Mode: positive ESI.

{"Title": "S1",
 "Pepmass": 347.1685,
 "ms2": {"67.054": [17, "C5H7+"], "107.087": [7, "C8H11+"], "109.101": [100, "C8H13+"], "110.103": 11, "157.062": [7, "C6H9N2O3+"], "171.077": [8, "C7H11N2O3+"], "175.073": [8, "C6H11N2O4+"], "177.056": [6, "C10H9O3+"], "193.086": [13, "C11H13O3+"], "203.072": 6, "229.082": 7, "229.124": [7, "C15H17O2+"], "245.081": 9, "311.167": 6}}
Result: Best ion formula, uncertain: C17H23N4O4+. This spectrum alone may not be enough to confirm it. It comes off at 10.7 min.
Possible structures for C17H22N4O4 [M+H]+ (probability): Chromophore (lys-tyr-gly), NCCCCC(N)C1=NC(=Cc2ccc(O)cc2)C(=O)N1CC(=O)O: 0.22 | none of these: 0.78

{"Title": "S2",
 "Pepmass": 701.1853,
 "ms2": {"163.039": [100, "C9H7O3+"], "163.108": 4, "163.135": [4, "C8H19O3+"], "164.044": 10, "179.070": [17, "C10H11O3+"], "181.054": 14, "182.050": 3, "197.110": 4, "307.074": 5, "325.095": [22, "C15H17O8+"], "325.154": 7, "503.158": 4, "550.280": 3}}
Result: Best ion formula, uncertain: C30H37O19+. It comes off at 8.1 min.

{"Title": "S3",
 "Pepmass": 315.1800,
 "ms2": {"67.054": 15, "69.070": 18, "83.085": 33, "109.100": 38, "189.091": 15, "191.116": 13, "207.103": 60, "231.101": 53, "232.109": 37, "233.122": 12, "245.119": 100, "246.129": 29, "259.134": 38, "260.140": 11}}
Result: Reads as metal adduct ion. It comes off at 17.6 min.

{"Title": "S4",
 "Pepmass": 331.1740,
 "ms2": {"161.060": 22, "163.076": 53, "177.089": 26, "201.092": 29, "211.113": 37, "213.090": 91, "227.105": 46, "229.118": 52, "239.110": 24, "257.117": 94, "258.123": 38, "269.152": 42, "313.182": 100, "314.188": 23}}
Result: Best ion formula, uncertain: C16H27O7+. This spectrum alone may not be enough to confirm it. It comes off at 9.9 min.

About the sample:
Organism: Eremophila prolata
Instrument: micrOTOF-Q II
Study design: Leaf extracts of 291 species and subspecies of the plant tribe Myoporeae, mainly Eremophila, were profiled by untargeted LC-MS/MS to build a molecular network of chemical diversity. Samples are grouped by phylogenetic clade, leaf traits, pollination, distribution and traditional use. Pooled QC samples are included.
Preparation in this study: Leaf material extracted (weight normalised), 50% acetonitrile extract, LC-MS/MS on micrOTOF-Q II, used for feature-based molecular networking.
Sample: phylogenetic clade: h11; setting: eremean; material: leaf extract
Project: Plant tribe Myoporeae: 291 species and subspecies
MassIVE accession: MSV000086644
